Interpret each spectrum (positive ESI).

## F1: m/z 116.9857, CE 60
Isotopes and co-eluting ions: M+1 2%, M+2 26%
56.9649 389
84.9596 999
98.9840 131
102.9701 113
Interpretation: Reads as inorganic or metal-containing ion. Estimated probability 0.80. Retention 5.4 min.

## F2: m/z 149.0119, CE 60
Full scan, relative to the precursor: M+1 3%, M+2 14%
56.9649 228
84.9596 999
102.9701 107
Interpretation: Probably not a sample metabolite as such: calcium adduct ion, CaC3H9O4+. Estimated probability 0.96. Retention 5.4 min.

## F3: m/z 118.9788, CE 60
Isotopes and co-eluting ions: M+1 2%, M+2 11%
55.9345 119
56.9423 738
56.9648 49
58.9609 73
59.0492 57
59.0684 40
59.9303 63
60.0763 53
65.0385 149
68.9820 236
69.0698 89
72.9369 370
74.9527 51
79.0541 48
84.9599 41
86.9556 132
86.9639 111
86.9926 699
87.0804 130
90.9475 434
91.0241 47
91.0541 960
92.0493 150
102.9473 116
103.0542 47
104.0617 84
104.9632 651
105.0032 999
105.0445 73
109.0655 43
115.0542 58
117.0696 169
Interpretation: Losses from the precursor: C2H4 to 90.9475, C2H6O to 72.9369. Retention 5.4 min.

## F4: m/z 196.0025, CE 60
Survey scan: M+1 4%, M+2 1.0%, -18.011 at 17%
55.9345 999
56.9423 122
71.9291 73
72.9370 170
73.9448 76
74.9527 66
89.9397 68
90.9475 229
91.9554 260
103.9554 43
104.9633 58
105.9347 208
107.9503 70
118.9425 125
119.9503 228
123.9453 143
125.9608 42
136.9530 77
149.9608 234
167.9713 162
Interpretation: Reads as inorganic or metal-containing ion. Estimated probability 0.80. Retention 5.4 min.

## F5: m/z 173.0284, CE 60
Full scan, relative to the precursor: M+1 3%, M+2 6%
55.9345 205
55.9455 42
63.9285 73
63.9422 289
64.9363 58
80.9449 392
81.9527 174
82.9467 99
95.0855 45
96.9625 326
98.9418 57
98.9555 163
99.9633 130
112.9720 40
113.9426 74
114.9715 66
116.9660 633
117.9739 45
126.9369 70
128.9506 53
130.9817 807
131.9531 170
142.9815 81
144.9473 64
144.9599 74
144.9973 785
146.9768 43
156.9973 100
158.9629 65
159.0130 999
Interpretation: Reads as inorganic or metal-containing ion. Estimated probability 0.80. Retention 5.4 min.

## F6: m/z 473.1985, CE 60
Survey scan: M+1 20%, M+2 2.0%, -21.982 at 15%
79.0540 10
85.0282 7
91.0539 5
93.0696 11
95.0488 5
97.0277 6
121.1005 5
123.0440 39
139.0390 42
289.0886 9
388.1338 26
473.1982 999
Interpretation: Formula candidates: C20H34NaO11+ (score 0.60, explains 88%); C26H33O6S+ (score 0.39, explains 88%). Top candidate: [M+Na]+ of C20H34O11. Assuming C20H34NaO11+: assigned ions: 289.0886 C10H18NaO8+, 139.0390 C7H7O3+, 123.0440 C7H7O2+, 93.0696 C7H9+, 85.0282 C4H5O2+, 79.0540 C6H7+. Retention 5.5 min.

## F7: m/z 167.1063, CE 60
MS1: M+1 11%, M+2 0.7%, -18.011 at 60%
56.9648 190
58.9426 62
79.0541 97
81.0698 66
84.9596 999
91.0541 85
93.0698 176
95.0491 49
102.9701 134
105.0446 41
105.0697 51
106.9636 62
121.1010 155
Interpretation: Losses from the precursor: CH2O2 to 121.1010. Tentative composition C10H15O2+. This scan alone may not settle the call. Much of the strong signal is not assigned to this ion. Retention 5.5 min.

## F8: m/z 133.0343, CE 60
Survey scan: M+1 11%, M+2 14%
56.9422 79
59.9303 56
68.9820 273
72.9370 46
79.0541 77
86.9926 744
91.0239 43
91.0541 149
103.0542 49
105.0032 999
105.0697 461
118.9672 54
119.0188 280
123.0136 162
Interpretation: Probably not a sample metabolite as such: magnesium adduct ion, MgC3H9O4+. Estimated probability 0.97. Retention 5.5 min.

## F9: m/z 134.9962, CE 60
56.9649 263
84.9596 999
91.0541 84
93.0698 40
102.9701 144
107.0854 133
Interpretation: Probably not a sample metabolite as such: calcium adduct ion, CaC2H7O4+. Estimated probability 0.78. The spectrum may be mixed. Retention 5.5 min.

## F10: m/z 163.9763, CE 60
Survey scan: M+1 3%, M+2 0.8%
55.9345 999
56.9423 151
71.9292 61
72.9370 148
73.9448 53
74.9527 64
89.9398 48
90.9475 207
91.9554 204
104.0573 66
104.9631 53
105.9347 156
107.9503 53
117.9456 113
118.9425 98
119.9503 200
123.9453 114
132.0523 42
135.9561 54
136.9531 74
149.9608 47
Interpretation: Reads as inorganic or metal-containing ion. Estimated probability 0.80. Retention 5.5 min.

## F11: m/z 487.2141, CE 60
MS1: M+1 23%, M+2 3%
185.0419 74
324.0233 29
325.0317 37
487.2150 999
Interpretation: Tentative composition C21H36NaO11+. This scan alone may not settle the call. Estimated probability 0.84. Retention 5.5 min.

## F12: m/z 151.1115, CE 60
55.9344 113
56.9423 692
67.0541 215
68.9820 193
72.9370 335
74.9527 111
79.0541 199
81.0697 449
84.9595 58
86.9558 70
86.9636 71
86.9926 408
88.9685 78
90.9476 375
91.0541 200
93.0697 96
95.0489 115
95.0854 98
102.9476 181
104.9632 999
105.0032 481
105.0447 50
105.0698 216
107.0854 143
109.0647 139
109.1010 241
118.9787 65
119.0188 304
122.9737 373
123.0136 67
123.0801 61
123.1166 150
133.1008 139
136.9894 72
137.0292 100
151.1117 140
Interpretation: The ion is C10H15O+. Much of the strong signal is not assigned to this ion. The spectrum may be mixed. Retention 5.5 min.

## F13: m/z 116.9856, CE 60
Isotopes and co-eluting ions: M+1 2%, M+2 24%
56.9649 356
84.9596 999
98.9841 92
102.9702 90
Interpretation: Reads as inorganic or metal-containing ion. Estimated probability 0.80. Retention 5.5 min.

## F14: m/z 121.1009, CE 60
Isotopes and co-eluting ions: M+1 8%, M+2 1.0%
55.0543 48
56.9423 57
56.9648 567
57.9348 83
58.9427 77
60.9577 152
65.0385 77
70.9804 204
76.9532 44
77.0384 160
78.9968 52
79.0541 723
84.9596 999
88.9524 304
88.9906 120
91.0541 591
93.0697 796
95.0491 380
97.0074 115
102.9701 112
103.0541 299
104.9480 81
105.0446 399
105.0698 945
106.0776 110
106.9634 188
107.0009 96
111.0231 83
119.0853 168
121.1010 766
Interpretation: Losses from the precursor: C2H4 to 93.0697, C3H6 to 79.0541. The ion is C9H13+. Retention 5.5 min.

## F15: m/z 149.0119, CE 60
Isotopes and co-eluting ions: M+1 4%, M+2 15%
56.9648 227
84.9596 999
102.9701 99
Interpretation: Probably not a sample metabolite as such: calcium adduct ion, CaC3H9O4+. Estimated probability 0.96. Retention 5.5 min.

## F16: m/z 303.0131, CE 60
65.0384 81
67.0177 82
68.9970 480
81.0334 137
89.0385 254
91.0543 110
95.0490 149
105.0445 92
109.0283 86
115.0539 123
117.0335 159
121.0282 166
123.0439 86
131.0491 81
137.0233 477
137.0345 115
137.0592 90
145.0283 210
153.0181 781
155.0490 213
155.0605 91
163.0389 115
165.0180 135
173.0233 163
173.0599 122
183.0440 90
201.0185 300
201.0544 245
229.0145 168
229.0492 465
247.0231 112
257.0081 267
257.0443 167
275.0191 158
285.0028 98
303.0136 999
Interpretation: Losses from the precursor: CH2O2 to 257.0081. The ion is C14H7O8+. The spectrum may be mixed. Retention 5.5 min.

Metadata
Acquired on: Thermo Q Exactive Orbitrap
This injection: method: positive mode; run type: pooled QC; chromatography: Reversed phase; ACQUITY UPLC BEH C18 (100 x 2.1mm,1.7um); material: Plant
Data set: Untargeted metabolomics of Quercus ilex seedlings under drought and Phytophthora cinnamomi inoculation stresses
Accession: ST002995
